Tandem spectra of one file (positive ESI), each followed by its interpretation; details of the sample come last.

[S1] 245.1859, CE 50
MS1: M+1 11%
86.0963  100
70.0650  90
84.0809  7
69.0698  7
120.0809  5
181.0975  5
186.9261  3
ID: [M+H]+ of C12H24N2O3; a weak lead is H-Leu-Ile-OH, CCC(C)C(NC(=O)C(N)CC(C)C)C(=O)O or something close to it. Likely class: Carboxylic acids and derivatives. RT 706 s.
Peaks:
- 69.0698 C5H9+
- 70.0650 C4H8N+
- 84.0809 C5H10N+
- 86.0963 C5H12N+
- 120.0809 C8H10N+

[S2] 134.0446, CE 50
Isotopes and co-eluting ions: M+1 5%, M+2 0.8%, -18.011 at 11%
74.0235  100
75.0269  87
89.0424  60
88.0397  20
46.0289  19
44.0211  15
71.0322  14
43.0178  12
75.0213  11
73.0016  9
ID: [M+H]+ of C4H7NO4, probably Aspartic acid, NC(CC(=O)O)C(=O)O. Some main peaks are unassigned, so the spectrum may be mixed. RT 706 s.

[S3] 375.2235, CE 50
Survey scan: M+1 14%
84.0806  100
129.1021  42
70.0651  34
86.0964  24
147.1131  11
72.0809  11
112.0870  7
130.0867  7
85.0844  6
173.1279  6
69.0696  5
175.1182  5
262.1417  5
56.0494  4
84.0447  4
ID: C16H31N4O6+; most likely C16H30N4O6 as [M+H]+. No structure assigned. RT 706 s.
Peaks:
- 56.0494 C3H6N+
- 69.0696 C5H9+
- 70.0651 C4H8N+
- 72.0809 C4H10N+
- 84.0447 C4H6NO+
- 84.0806 C5H10N+
- 86.0964 C5H12N+
- 112.0870 C5H10N3+
- 129.1021 C6H13N2O+
- 130.0867 C6H12NO2+
- 147.1131 C6H15N2O2+
- 173.1279 C8H17N2O2+
- 175.1182 C6H15N4O2+
Possible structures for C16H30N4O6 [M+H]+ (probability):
- isoleucylaspartyllysine, CCC(C)C(N)C(=O)NC(CC(=O)O)C(=O)NC(CCCCN)C(=O)O, p=0.24
- leucylaspartyllysine, CC(C)CC(N)C(=O)NC(CC(=O)O)C(=O)NC(CCCCN)C(=O)O, p=0.07
- none of these, p=0.69

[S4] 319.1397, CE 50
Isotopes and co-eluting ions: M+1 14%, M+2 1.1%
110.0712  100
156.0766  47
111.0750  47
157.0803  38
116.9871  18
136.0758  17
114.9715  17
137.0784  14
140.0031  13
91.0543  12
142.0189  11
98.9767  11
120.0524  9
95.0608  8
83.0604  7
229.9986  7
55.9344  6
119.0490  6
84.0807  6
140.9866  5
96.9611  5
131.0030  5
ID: [M+H]+ of C15H18N4O4; a weak lead is YH dipeptide, NC(Cc1ccc(O)cc1)C(=O)NC(Cc1cnc[nH]1)C(=O)O or something close to it. Likely class: Carboxylic acids and derivatives. RT 706 s.
Peaks:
- 83.0604 C4H7N2+
- 84.0807 C5H10N+
- 91.0543 C7H7+
- 95.0608 C5H7N2+
- 110.0712 C5H8N3+
- 119.0490 C8H7O+
- 136.0758 C8H10NO+
- 156.0766 C6H10N3O2+
Possible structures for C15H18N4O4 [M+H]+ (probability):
- YH dipeptide, NC(Cc1ccc(O)cc1)C(=O)NC(Cc1cnc[nH]1)C(=O)O, p=0.63
- histidyltyrosine, NC(Cc1cnc[nH]1)C(=O)NC(Cc1ccc(O)cc1)C(=O)O, p=0.06
- none of these, p=0.31

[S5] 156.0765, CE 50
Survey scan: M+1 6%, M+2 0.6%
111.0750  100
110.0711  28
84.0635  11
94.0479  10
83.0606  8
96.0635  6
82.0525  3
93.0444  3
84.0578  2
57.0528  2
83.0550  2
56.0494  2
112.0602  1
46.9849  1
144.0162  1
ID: Ion formula C6H10N3O2+; adduct and structure open. Some main peaks are unassigned, so the spectrum may be mixed. RT 705 s.

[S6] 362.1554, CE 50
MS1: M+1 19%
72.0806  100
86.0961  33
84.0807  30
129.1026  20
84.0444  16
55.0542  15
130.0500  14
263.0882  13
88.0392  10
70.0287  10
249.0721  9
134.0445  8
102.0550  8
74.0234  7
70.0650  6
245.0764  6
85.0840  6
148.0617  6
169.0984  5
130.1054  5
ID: [M+H]+ of C14H23N3O8; a weak lead is Val-Asp-Glu, CC(C)C(N)C(=O)NC(CC(=O)O)C(=O)NC(CCC(=O)O)C(=O)O or something close to it. Likely class: Polypeptides. RT 707 s.
Peaks:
- 55.0542 C4H7+
- 70.0287 C3H4NO+
- 70.0650 C4H8N+
- 72.0806 C4H10N+
- 74.0234 C2H4NO2+
- 84.0444 C4H6NO+
- 84.0807 C5H10N+
- 86.0961 C5H12N+
- 88.0392 C3H6NO2+
- 102.0550 C4H8NO2+
- 129.1026 C6H13N2O+
- 130.0500 C5H8NO3+
- 134.0445 C4H8NO4+
- 245.0764 C9H13N2O6+
- 249.0721 C8H13N2O7+
Possible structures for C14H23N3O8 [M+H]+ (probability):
- Val-Asp-Glu, CC(C)C(N)C(=O)NC(CC(=O)O)C(=O)NC(CCC(=O)O)C(=O)O, p=0.61
- none of these, p=0.39

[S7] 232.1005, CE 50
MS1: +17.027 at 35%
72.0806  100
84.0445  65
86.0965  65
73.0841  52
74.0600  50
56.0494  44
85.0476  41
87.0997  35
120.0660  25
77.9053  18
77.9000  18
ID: Ion formula C9H15N2O5+; adduct and structure open. Likely class: Carboxylic acids and derivatives. What was isolated is the M+1 isotope of that ion. RT 705 s.

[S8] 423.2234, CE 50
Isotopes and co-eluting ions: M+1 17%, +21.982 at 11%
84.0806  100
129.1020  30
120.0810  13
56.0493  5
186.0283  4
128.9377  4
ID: [M+H]+ of C20H30N4O6; a weak lead is Lys-Phe-Glu, NCCCCC(N)C(=O)NC(Cc1ccccc1)C(=O)NC(CCC(=O)O)C(=O)O or something close to it. Likely class: Polypeptides. RT 706 s.
Peaks:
- 56.0493 C3H6N+
- 84.0806 C5H10N+
- 120.0810 C8H10N+
- 129.1020 C6H13N2O+
Possible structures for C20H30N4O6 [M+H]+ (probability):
- Lys-Phe-Glu, NCCCCC(N)C(=O)NC(Cc1ccccc1)C(=O)NC(CCC(=O)O)C(=O)O, p=0.69
- none of these, p=0.31

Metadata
Mass spectrometer: Thermo Orbitrap Exploris 240
Run type: pooled QC
Sample: material: Bacterial cells
Study: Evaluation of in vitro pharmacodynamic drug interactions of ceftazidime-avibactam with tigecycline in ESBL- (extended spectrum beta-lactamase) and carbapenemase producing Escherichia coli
